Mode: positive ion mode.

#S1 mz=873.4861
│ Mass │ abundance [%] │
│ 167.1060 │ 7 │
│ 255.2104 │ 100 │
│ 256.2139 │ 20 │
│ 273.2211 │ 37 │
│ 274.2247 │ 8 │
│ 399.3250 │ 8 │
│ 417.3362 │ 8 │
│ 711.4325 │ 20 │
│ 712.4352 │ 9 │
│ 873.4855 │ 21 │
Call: Precursor loses C6H10O5 to 711.4325. Ion C44H73O17+, likely [M+H]+ of C44H72O17; structure open. Retention 287 s.
Chance of each structure for C44H72O17 [M+H]+: CC1=C(CCC(C)COC2OC(CO)C(O)C(O)C2O)OC2CC3C4CCC5CC(OC6OC(COC7OCC(O)C(O)C7O)C(O)C(O)C6O)CCC5(C)C4CCC3(C)C12, p=0.11; CC1CCC2(OC1)OC1CC3C4CCC5CC(OC6OC(COC7OCC(O)C(O)C7O)C(OC7OC(CO)C(O)C(O)C7O)C(O)C6O)CCC5(C)C4CCC3(C)C1C2C, p=0.05; Capsicoside C2, CC1CCC2(OC1)OC1CC3C4CCC5CC(OC6OC(CO)C(OC7OC(CO)C(O)C(OC8OCC(O)C(O)C8O)C7O)C(O)C6O)CCC5(C)C4CCC3(C)C1C2C, p=0.03; CC1CCC2(OC1)OC1CC3C4CCC5CC(OC6OC(CO)C(O)C(OC7OCC(O)C(O)C7O)C6OC6OC(CO)C(O)C(O)C6O)CCC5(C)C4CCC3(C)C1C2C, p=0.03; other, p=0.78

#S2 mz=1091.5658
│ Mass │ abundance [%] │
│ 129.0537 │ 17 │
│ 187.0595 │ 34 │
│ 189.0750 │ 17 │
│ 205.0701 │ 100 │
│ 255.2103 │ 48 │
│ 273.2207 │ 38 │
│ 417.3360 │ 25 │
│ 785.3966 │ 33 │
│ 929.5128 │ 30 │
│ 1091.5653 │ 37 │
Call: Precursor loses C6H10O5 to 929.5128. Tentatively CC(=O)OC1C(O)C(C)OC(OC2C(OC3CCC4(C)C(=CCC5C4CCC4(C)C5CC5OC(O)(CCC(C)COC6OC(CO)C(O)C(O)C6O)C(C)C54)C3)OC(CO)C(OC3OC(C)C(O)C(O)C3O)C2O)C1O or a related isomer (C53H86O23, [M+H]+). Class: Steroids and steroid derivatives. Retention 288 s.

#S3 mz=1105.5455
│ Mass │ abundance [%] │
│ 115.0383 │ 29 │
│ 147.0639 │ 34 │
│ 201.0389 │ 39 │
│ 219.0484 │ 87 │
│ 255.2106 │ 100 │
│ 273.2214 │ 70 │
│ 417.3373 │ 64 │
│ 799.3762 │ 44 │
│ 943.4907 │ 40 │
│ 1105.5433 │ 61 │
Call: Precursor loses C6H10O5 to 943.4907. Best ion formula, uncertain: C53H85O24+. Class: Steroids and steroid derivatives. Retention 288 s.

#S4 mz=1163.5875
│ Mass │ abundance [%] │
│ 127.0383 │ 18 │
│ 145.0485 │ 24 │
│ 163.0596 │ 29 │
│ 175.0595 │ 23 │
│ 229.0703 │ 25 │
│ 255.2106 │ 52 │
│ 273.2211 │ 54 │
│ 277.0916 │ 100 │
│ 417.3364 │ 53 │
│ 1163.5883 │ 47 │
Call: Best ion formula, uncertain: C56H91O25+. Retention 289 s.

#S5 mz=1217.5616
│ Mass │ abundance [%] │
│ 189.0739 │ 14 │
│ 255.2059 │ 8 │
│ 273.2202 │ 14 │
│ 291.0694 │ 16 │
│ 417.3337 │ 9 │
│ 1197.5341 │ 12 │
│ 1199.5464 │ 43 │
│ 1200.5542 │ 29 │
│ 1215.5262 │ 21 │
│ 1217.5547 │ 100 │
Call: Precursor loses H2O to 1199.5464. Best ion formula, uncertain: C56H90NaO27+. Another ion of the same compound would help confirm this. Retention 295 s.

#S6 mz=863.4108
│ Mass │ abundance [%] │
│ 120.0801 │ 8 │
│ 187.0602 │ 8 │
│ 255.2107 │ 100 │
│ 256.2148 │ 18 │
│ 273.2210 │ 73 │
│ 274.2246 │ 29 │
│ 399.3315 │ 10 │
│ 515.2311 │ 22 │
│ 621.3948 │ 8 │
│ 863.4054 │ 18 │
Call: Ion C42H64NaO17+, likely [M+Na]+ of C42H64O17; structure open. This scan alone may not settle the call. Retention 297 s.
Chance of each structure for C42H64O17 [M+Na]+: CC1(C)CCC2(C(=O)OC3OC(CO)C(O)C(O)C3O)CCC3(C)C(=CCC4C5(C)CC(O)C(OC6OC(C(=O)O)C(O)C(O)C6O)C(C)(C(=O)O)C5CCC43C)C2C1, p=0.05; CC1(C)CCC2(C(=O)OC3OC(CO)C(O)C(O)C3O)CCC3(C)C(=CCC4C5(C)CC(O)C(OC6OC(C(=O)O)C(O)C(O)C6O)C(C)(C=O)C5CCC43C)C2C1O (in silico), p=0.04; CC1CCC2(C(=O)OC3OC(CO)C(O)C(O)C3O)CCC3(C)C(=CCC4C5(C)CC(O)C(OC6OC(C(=O)O)C(O)C(O)C6O)C(C)(C=O)C5CCC43C)C2C1(C)O (in silico), p=0.03; other, p=0.88

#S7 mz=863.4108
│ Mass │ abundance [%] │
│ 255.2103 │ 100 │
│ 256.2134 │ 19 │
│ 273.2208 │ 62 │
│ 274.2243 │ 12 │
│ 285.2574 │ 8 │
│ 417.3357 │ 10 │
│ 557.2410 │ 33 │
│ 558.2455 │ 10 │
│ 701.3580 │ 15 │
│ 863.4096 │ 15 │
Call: Precursor loses C6H10O5 to 701.3580. Best ion formula, uncertain: C42H64NaO17+. This scan alone may not settle the call. Retention 302 s.

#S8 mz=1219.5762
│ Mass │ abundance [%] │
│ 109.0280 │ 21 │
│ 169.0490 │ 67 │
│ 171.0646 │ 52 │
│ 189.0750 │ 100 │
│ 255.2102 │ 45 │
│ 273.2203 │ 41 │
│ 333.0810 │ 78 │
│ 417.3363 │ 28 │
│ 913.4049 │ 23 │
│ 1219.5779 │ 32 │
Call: Best ion formula, uncertain: C58H91O27+. Retention 304 s.

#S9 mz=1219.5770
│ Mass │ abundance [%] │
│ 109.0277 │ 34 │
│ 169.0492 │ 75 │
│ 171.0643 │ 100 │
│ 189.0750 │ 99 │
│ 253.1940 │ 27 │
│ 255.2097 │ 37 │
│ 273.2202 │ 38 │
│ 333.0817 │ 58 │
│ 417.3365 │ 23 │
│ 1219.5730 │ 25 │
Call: Best ion formula, uncertain: C58H91O27+. Retention 305 s.

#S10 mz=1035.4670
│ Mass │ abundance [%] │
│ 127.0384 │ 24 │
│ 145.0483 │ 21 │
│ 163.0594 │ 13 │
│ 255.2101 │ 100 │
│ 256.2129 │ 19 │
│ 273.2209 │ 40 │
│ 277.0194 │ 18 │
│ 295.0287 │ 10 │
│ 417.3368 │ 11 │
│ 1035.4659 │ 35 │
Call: Best ion formula, uncertain: C50H76NaO21+. Another ion of the same compound would help confirm this. Retention 325 s.

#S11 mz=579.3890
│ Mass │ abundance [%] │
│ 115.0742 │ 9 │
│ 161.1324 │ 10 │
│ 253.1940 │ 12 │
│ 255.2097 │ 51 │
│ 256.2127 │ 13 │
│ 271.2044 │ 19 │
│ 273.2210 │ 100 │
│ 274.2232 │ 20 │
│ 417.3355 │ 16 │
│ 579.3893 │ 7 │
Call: Precursor loses C6H10O5 to 417.3355. Tentatively Timosaponin a1, CC1CCC2(OC1)OC1CC3C4CCC5CC(OC6OC(CO)C(O)C(O)C6O)CCC5(C)C4CCC3(C)C1C2C or a related isomer (C33H54O8, [M+H]+). Retention 336 s.
Chance of each structure: Timosaponin a1, CC1CCC2(OC1)OC1CC3C4CCC5CC(OC6OC(CO)C(O)C(O)C6O)CCC5(C)C4CCC3(C)C1C2C as [M+H]+, p=0.20; Asparagoside B, CC(CCC1(O)OC2CC3C4CCC5CC(O)CCC5(C)C4CCC3(C)C2C1C)COC1OC(CO)C(O)C(O)C1O as [M+H-H2O]+, p=0.07; other, p=0.73

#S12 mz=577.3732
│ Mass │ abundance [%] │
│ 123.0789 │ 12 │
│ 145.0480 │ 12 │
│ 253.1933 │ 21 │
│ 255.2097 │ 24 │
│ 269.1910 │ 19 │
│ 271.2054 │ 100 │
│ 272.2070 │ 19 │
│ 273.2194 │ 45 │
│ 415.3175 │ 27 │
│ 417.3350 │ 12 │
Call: Precursor loses C6H10O5 to 415.3175. Best ion formula, uncertain: C33H53O8+. Class: Steroids and steroid derivatives. Retention 347 s.

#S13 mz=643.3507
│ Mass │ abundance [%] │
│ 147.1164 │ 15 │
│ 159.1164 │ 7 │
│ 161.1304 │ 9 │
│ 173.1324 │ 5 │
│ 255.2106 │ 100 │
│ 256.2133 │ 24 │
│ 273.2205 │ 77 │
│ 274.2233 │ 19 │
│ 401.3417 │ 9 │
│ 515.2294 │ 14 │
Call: By mass alone: 173.1324 C13H17+, 159.1164 C12H15+, 147.1164 C11H15+. Formula: undetermined. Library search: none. Retention 373 s.

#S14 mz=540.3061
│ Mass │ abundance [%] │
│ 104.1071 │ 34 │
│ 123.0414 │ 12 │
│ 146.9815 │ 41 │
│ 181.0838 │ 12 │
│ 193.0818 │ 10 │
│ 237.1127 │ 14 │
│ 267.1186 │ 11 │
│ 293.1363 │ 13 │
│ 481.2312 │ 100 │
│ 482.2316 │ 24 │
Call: Precursor loses C3H9N to 481.2312. Tentatively the lipid LPC 18:3 (C26H48NO7P, [M+Na]+). Retention 391 s.

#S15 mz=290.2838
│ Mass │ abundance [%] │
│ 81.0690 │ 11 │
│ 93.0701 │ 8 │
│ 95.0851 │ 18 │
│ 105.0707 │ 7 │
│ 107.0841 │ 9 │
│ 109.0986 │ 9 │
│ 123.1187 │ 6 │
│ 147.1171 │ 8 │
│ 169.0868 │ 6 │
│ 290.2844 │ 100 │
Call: Best ion formula, uncertain: C20H36N+. Retention 400 s.

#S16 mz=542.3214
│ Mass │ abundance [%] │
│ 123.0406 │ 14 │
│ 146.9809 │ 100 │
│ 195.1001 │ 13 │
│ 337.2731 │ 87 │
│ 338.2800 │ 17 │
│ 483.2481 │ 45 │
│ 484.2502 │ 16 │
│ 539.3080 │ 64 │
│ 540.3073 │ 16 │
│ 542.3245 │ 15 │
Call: Precursor loses C3H9N to 483.2481. Tentatively the lipid LPC 18:2 (C26H50NO7P, [M+Na]+). Retention 404 s.

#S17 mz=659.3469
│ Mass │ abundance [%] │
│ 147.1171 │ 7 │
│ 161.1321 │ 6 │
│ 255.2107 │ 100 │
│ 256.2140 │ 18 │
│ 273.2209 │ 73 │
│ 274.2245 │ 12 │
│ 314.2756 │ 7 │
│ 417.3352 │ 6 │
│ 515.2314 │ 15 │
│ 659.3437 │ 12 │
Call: Ion C33H55O11S+, likely [M+H]+ of C33H54O11S; structure open. Retention 412 s.

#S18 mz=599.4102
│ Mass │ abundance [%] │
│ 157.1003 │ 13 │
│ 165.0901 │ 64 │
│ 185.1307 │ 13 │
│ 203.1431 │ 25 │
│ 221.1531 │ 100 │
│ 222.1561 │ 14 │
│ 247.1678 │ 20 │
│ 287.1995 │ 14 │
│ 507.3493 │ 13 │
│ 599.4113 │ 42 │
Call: Best ion formula, uncertain: C40H55O4+. Class: Prenol lipids. Retention 449 s.

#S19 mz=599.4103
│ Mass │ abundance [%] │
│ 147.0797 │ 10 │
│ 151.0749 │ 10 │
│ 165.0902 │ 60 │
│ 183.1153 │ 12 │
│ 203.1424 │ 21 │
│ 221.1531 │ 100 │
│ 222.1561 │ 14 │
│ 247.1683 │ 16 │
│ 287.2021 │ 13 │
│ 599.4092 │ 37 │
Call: Best ion formula, uncertain: C40H55O4+. Class: Prenol lipids. Retention 451 s.

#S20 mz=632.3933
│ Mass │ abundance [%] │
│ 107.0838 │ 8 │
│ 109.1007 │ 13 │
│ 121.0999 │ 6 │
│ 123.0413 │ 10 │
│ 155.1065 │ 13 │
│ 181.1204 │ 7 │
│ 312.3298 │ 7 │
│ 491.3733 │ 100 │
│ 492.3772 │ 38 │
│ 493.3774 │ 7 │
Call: Precursor loses C2H8NO4P to 491.3733. The ion is C32H59NO9P+. Class: Glycerophospholipids. This scan alone may not settle the call. Retention 457 s.

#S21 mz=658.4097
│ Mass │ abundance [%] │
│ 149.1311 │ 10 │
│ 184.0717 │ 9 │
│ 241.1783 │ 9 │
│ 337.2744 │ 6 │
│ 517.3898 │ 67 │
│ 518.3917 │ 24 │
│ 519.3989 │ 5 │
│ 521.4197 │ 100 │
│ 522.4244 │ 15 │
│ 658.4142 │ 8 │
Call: Precursor loses C2H8NO4P to 517.3898. Candidate ion formulas, none certain: C41H56NO6+ (94% of fragment height). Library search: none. Retention 465 s.

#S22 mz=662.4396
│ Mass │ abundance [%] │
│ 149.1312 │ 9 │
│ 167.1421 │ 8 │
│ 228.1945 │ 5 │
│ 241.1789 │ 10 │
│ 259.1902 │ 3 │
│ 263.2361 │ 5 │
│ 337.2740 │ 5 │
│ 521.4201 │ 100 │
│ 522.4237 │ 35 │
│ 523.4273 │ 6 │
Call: Precursor loses C2H8NO4P to 521.4201. Ion C34H65NO9P+, likely [M+H]+ of C34H64NO9P; structure open. Retention 465 s.

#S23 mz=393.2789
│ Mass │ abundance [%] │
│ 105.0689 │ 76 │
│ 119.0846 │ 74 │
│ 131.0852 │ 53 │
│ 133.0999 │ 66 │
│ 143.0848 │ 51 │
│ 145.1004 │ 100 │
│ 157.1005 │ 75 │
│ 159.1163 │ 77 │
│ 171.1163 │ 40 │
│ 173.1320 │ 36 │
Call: Best ion formula, uncertain: C27H37O2+. This scan alone may not settle the call. Retention 484 s.
Chance of each structure for C27H36O2 [M+H]+: 3-hydroxy-10'-apo-alpha-carotenal, CC(C=CC=O)=CC=CC=C(C)C=CC=C(C)C=CC1C(C)=CC(O)CC1(C)C, p=0.30; other, p=0.70

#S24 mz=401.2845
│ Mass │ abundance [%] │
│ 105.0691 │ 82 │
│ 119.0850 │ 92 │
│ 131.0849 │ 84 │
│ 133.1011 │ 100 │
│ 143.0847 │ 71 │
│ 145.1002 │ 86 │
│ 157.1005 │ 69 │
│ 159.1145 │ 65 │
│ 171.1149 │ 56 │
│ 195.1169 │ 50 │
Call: Ion C21H41N2O3S+, likely [M+H]+ of C21H40N2O3S; structure open. Class: Carboxylic acids and derivatives. This scan alone may not settle the call. Retention 493 s.
Chance of each structure for C21H40N2O3S [M+H]+: CCCCCCCCCCCCCCCC1NC(C(=O)NCC(=O)O)CS1 (in silico), p=0.13; other, p=0.87

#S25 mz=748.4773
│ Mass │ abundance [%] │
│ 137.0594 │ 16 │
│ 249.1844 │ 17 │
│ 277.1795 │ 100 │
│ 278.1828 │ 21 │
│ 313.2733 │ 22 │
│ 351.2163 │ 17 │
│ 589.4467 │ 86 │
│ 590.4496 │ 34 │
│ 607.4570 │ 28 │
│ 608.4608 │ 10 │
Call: Precursor loses C2H8NO4P to 607.4570. Best ion formula, uncertain: C38H71NO11P+. Retention 496 s.

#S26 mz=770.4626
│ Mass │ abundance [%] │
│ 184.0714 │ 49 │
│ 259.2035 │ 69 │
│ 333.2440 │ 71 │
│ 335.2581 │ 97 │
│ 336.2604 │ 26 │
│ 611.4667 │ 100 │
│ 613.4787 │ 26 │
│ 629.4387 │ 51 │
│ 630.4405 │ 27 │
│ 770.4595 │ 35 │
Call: Precursor loses C2H8NO4P to 629.4387. Formula: undetermined. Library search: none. Retention 501 s.

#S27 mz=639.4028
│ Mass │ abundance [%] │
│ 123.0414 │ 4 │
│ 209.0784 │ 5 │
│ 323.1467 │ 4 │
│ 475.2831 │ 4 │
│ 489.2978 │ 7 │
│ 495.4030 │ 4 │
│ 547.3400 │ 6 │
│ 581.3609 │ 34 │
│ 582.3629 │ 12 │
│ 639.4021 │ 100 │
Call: Best ion formula, uncertain: C40H56NaO5+. Another ion of the same compound would help confirm this. Retention 511 s.

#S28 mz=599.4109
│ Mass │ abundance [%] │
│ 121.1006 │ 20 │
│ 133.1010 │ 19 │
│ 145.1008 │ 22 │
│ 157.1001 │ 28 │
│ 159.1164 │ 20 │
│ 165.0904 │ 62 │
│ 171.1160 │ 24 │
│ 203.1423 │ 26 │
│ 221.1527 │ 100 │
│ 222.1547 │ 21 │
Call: Best ion formula, uncertain: C40H55O4+. Retention 512 s.

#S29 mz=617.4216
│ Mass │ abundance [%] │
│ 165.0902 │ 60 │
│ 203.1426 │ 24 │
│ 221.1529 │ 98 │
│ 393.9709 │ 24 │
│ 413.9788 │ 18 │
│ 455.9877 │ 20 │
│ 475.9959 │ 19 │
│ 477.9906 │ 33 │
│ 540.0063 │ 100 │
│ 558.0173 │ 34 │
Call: Ion C40H57O5+, likely [M+H]+ of C40H56O5; structure open. Class: Prenol lipids. Retention 513 s.

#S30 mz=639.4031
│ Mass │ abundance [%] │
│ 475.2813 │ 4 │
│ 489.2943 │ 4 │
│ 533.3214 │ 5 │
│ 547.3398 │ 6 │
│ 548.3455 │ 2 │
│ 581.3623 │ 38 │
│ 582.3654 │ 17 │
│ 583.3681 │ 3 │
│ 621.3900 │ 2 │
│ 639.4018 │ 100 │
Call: Best ion formula, uncertain: C40H56NaO5+. Another ion of the same compound would help confirm this. Retention 515 s.

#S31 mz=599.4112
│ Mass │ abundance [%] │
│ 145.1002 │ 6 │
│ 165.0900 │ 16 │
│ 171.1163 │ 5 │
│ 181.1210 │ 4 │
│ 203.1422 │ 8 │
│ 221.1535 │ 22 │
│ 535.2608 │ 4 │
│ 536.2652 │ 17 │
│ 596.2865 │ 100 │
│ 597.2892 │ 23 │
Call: Best ion formula, uncertain: C40H55O4+. This scan alone may not settle the call. Much of the strong signal is not assigned to this ion. Retention 523 s.

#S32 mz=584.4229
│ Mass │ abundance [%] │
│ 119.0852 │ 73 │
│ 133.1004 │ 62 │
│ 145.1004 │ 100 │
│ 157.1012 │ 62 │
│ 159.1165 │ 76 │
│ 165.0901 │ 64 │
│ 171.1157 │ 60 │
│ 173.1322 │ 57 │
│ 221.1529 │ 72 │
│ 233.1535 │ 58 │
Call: By mass alone: 173.1322 C13H17+, 159.1165 C12H15+, 157.1012 C12H13+, 119.0852 C9H11+. Formula: undetermined. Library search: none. Retention 524 s.

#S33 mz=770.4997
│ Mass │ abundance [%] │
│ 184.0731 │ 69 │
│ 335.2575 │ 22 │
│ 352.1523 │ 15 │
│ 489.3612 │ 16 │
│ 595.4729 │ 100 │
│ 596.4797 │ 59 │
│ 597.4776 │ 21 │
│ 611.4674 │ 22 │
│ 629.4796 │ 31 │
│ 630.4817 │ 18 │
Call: Precursor loses C2H8NO4P to 629.4796. Best ion formula, uncertain: C41H73NO10P+. Retention 528 s.

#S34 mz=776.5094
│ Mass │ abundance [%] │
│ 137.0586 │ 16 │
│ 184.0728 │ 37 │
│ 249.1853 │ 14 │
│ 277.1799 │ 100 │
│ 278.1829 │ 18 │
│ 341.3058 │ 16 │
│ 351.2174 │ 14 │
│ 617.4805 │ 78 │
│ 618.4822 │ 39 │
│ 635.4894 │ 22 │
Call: Precursor loses C2H8NO4P to 635.4894. Best ion formula, uncertain: C40H75NO11P+. Class: Glycerophospholipids. Retention 532 s.

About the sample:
Source given for the study: food metagenome
Instrument: maXis
Sample: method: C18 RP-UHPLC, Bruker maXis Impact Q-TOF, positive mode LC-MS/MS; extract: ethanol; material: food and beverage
Dataset: Global Foodomics dataset 3500
